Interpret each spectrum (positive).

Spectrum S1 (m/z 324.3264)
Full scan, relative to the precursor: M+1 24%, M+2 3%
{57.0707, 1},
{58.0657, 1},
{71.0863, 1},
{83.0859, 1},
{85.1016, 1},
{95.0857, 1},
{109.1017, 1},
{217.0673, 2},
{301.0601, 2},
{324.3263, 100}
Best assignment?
Ion formula probably C21H42NO+. Estimated probability 0.58. It comes off at 4.4 min.
Peak formulas, by exact mass: 57.0707 = C4H9+; 58.0657 = C3H8N+; 71.0863 = C5H11+; 83.0859 = C6H11+; 85.1016 = C6H13+; 95.0857 = C7H11+; 109.1017 = C8H13+; 324.3263 = C21H42NO+ (precursor)

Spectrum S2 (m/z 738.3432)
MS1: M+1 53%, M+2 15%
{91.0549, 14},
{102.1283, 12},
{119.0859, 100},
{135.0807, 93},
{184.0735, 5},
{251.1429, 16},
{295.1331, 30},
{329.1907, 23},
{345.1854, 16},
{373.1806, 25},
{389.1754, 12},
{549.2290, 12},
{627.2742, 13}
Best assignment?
Likely formula C47H44O7 ([M+NH4]+, ion C47H48NO7+). Likely class: Benzene and substituted derivatives. Estimated probability 0.73. It comes off at 4.4 min.
Peak formulas, by exact mass: 91.0549 = C7H7+; 119.0859 = C9H11+; 135.0807 = C9H11O+; 251.1429 = C18H19O+; 295.1331 = C19H19O3+; 329.1907 = C24H25O+; 345.1854 = C24H25O2+; 373.1806 = C25H25O3+; 389.1754 = C25H25O4+; 549.2290 = C35H33O6+; 627.2742 = C41H39O6+
Candidates for C47H44O7 [M+NH4]+, with the chance of each: CC(C)(c1ccccc1)c1ccc(OC(=O)Oc2ccc(C(C)(C)c3ccc(OC(=O)Oc4ccc(C(C)(C)c5ccc(O)cc5)cc4)cc3)cc2)cc1 (in silico) 12%; not listed 88%

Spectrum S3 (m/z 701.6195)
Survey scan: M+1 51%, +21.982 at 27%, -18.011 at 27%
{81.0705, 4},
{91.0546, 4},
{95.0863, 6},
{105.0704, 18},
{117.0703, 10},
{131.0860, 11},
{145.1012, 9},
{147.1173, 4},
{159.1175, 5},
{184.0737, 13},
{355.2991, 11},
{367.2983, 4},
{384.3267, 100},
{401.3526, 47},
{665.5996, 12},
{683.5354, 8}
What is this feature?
Ion formula probably C44H81N2O4+. Estimated probability 0.67. It comes off at 4.5 min.
Peak formulas, by exact mass: 81.0705 = C6H9+; 91.0546 = C7H7+; 95.0863 = C7H11+; 105.0704 = C8H9+; 117.0703 = C9H9+; 131.0860 = C10H11+; 145.1012 = C11H13+; 147.1173 = C11H15+; 159.1175 = C12H15+; 184.0737 = C9H12O4+•; 367.2983 = C21H39N2O3+; 384.3267 = C26H42NO+; 401.3526 = C26H45N2O+; 665.5996 = C44H77N2O2+
Candidates for C44H80N2O4 [M+H]+, with the chance of each: CCCCCCC(O)CCCCCCCCCCC(=O)NCc1cccc(CNC(=O)CCCCCCCCCCC(O)CCCCCC)c1 42%; not listed 58%

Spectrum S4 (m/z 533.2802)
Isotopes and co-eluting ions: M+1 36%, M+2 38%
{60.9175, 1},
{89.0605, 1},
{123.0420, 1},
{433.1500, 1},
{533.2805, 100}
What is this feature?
Ion formula probably C35H37N2O3+. It comes off at 4.5 min.

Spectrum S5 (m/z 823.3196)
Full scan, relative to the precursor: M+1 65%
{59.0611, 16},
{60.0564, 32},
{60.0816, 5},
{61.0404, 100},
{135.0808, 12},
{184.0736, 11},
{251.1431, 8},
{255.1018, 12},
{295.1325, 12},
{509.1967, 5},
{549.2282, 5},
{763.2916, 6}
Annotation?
By mass alone: 135.0808 C9H11O+, 59.0611 C2H7N2+. It comes off at 4.5 min.

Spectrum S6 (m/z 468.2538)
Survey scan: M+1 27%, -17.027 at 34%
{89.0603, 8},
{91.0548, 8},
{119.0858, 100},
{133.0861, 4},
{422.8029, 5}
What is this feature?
Formula candidates: C31H34NO3+ (score 0.84, explains 76%); C23H38N3O5S+ (score 0.14, explains 80%). If right, neutral C31H33NO3, [M+H]+. Under C31H34NO3+: main product ions: 119.0858 C9H11+, 91.0548 C7H7+. It comes off at 4.6 min.

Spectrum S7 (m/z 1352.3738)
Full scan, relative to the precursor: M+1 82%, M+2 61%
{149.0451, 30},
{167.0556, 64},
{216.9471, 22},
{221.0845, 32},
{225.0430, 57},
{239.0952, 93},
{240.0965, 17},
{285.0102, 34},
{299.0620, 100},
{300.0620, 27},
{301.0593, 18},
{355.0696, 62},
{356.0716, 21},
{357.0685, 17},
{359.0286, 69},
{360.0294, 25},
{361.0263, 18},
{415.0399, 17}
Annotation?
Likely siloxane background ion. Estimated probability 0.95. It comes off at 4.6 min.

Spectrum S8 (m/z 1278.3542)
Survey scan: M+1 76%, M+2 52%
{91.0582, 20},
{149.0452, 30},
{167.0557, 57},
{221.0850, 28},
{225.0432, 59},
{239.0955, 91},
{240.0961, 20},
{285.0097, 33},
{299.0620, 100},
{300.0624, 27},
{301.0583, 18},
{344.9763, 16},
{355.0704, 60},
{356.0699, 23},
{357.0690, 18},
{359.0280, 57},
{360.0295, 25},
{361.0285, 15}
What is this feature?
Likely siloxane background ion. Estimated probability 0.95. It comes off at 4.6 min.

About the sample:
Species: Danio rerio
Mass spectrometer: Thermo Q Exactive HF-X Orbitrap
Preparation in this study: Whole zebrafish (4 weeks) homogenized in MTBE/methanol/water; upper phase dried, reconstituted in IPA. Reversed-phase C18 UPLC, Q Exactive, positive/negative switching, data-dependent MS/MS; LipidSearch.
This injection: genotype: wild type; method: reversed phase C18, positive/negative switching, lipidomics; material: muscle; time: 4 weeks; chromatography: Reversed phase; ACQUITY UPLC BEH C18 (100 x 2.1mm,1.7um)
Project: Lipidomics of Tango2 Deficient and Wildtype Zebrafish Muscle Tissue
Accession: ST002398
